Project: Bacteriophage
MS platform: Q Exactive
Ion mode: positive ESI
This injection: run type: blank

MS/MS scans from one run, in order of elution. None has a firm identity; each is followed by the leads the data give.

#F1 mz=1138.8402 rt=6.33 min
59.050 999 [C3H7O+] | 117.091 324 [C6H13O2+] | 175.133 134 [C9H19O3+] | 57.034 98 [C3H5O+] | 115.075 94 [C6H11O2+] | 233.175 45 [C12H25O4+] | 87.044 43 [C4H7O2+] | 99.081 42 [C6H11O+].
Annotation: [M+NH4]+ of C57H116O20; best candidate, uncertain: CC(O)COC(C)COC(C)COC(C)COC(C)COC(C)COC(C)COC(C)COC(C)COC(C)COC(C)COC(C)COC(C)COC(C)COC(C)COC(C)COC(C)COC(C)COC(C)CO.
Structure candidates for C57H116O20 [M+NH4]+, most likely first: CC(O)COC(C)COC(C)COC(C)COC(C)COC(C)COC(C)COC(C)COC(C)COC(C)COC(C)COC(C)COC(C)COC(C)COC(C)COC(C)COC(C)COC(C)COC(C)CO, p=56%; something else, p=44%

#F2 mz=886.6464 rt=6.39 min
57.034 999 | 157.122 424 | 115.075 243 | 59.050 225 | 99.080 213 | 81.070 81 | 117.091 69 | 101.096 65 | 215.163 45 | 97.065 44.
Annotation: Low-mass fragments fit 157.122 C9H17O2+, 117.091 C6H13O2+, 115.075 C6H11O2+, 101.096 C6H13O+, 99.080 C6H11O+, 81.070 C6H9+, 59.050 C3H7O+, 57.034 C3H5O+. No formula scored well. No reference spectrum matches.

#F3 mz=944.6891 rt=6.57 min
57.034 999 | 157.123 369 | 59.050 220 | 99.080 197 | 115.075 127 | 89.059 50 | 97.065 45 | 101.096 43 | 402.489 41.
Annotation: Low-mass fragments fit 157.123 C9H17O2+, 115.075 C6H11O2+, 99.080 C6H11O+, 89.059 C4H9O2+, 59.050 C3H7O+, 57.034 C3H5O+. No formula scored well. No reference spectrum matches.

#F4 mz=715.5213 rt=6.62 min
59.050 999 [C3H7O+] | 117.091 342 [C6H13O2+] | 57.034 105 [C3H5O+] | 175.133 85 [C9H19O3+] | 115.075 55 [C6H11O2+].
Annotation: [M+H]+ of C36H74O13; best candidate, uncertain: PPG (12), CC(O)COC(C)COC(C)COC(C)COC(C)COC(C)COC(C)COC(C)COC(C)COC(C)COC(C)COC(C)CO. Likely class: Organooxygen compounds.
Structure candidates for C36H74O13 [M+H]+, most likely first: PPG (12), CC(O)COC(C)COC(C)COC(C)COC(C)COC(C)COC(C)COC(C)COC(C)COC(C)COC(C)COC(C)CO, p=70%; something else, p=30%

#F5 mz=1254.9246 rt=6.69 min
59.050 999 [C3H7O+] | 117.091 288 [C6H13O2+] | 115.076 196 [C6H11O2+] | 57.034 145 [C3H5O+] | 175.133 113 [C9H19O3+] | 99.081 66 [C6H11O+].
Annotation: Likely CC(O)COC(C)COC(C)COC(C)COC(C)COC(C)COC(C)COC(C)COC(C)COC(C)COC(C)COC(C)COC(C)COC(C)COC(C)COC(C)COC(C)COC(C)COC(C)COC(C)COC(C)CO (C63H128O22, [M+NH4]+).
Structure candidates for C63H128O22 [M+NH4]+, most likely first: CC(O)COC(C)COC(C)COC(C)COC(C)COC(C)COC(C)COC(C)COC(C)COC(C)COC(C)COC(C)COC(C)COC(C)COC(C)COC(C)COC(C)COC(C)COC(C)COC(C)COC(C)CO, p=74%; something else, p=26%

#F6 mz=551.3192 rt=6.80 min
551.318 999 [precursor] | 57.034 184 [C3H5O+] | 59.050 125 [C3H7O+] | 449.253 81 [C25H37O7+ loss of C3H11NaO2] | 477.239 74 | 57.070 69 [C4H9+] | 473.826 56 | 89.060 53 [C4H9O2+] | 97.065 50 [C6H9O+] | 330.853 49 | 139.111 47 [C9H15O+] | 63.094 42 | 69.070 41 [C5H9+].
Annotation: Ion formula probably C28H48NaO9+. This ion alone may not settle the call.

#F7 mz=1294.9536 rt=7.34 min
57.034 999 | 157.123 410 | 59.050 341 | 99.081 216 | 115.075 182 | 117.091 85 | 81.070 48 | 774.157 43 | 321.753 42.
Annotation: Low-mass fragments fit 157.123 C9H17O2+, 117.091 C6H13O2+, 115.075 C6H11O2+, 99.081 C6H11O+, 59.050 C3H7O+, 57.034 C3H5O+. No formula scored well. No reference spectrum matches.

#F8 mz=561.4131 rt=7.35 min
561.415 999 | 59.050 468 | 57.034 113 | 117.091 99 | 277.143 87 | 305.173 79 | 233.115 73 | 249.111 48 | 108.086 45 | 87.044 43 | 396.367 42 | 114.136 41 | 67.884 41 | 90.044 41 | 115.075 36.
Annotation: Low-mass fragments fit 117.091 C6H13O2+, 115.075 C6H11O2+, 87.044 C4H7O2+, 59.050 C3H7O+, 57.034 C3H5O+. Formula candidates: C32H58NaO6+ 0.14. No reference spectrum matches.

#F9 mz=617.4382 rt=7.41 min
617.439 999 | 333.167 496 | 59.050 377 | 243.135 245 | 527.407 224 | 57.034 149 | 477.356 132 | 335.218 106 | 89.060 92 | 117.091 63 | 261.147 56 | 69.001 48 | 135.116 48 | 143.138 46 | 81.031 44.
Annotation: Low-mass fragments fit 135.116 C10H15+, 117.091 C6H13O2+, 89.060 C4H9O2+, 59.050 C3H7O+, 57.034 C3H5O+. Formula candidates: C35H62NaO7+ 0.41. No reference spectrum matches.

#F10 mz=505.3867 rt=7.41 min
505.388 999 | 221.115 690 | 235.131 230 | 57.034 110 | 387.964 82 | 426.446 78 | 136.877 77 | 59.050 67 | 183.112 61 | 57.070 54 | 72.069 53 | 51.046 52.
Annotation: Low-mass fragments fit 59.050 C3H7O+, 57.070 C4H9+, 57.034 C3H5O+. Formula candidates: C29H54NaO5+ 0.08. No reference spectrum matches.

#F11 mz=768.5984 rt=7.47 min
260.237 999 [C18H30N+] | 243.211 330 [C18H27+] | 59.050 262 [C3H7O+] | 95.086 226 [C7H11+] | 81.070 220 [C6H9+] | 67.055 164 [C5H7+] | 82.065 159 [C5H8N+] | 328.321 155 [C20H42NO2+] | 109.101 145 [C8H13+] | 117.070 142 [C9H9+] | 278.248 136 [C18H32NO+] | 131.086 121 [C10H11+] | 424.378 104 [C26H50NO3+] | 145.101 103 [C11H13+] | 570.524 102 [C38H68NO2+ loss of C6H14O7] | 159.117 93 [C12H15+] | 60.045 87 [C2H6NO+] | 119.086 86 [C9H11+] | 83.086 82 [C6H11+] | 79.054 82 [C6H7+] | 588.535 74 [C38H70NO3+ loss of C6H12O6] | 57.034 71 [C3H5O+].
Annotation: A weak lead: HexCer 38:3;O3, C44H81NO9, [M+H]+.

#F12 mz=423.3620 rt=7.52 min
423.363 999 [precursor] | 180.989 164 | 109.101 118 [C8H13+] | 93.070 104 [C7H9+] | 149.133 99 [C11H17+] | 123.117 90 [C9H15+] | 95.086 87 [C7H11+] | 107.086 81 [C8H11+] | 139.076 73 | 135.117 73 [C10H15+] | 81.070 68 [C6H9+] | 121.101 62 [C9H13+] | 189.163 60 [C14H21+] | 152.995 48 | 121.065 46 [C8H9O+] | 405.354 44 | 217.159 43 [C15H21O+] | 285.217 40 | 137.133 40 [C10H17+] | 161.132 39 [C12H17+] | 273.222 39 [C19H29O+ loss of C11H18] | 119.085 37 [C9H11+].
Annotation: Ion formula probably C30H47O+.

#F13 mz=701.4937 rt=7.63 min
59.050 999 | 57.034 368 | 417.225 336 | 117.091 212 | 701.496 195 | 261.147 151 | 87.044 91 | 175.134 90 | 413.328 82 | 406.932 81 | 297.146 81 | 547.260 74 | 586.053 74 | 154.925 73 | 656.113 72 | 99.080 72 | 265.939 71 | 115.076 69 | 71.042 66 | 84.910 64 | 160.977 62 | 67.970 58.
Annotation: Low-mass fragments fit 117.091 C6H13O2+, 99.080 C6H11O+, 87.044 C4H7O2+, 59.050 C3H7O+, 57.034 C3H5O+. No formula scored well. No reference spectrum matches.
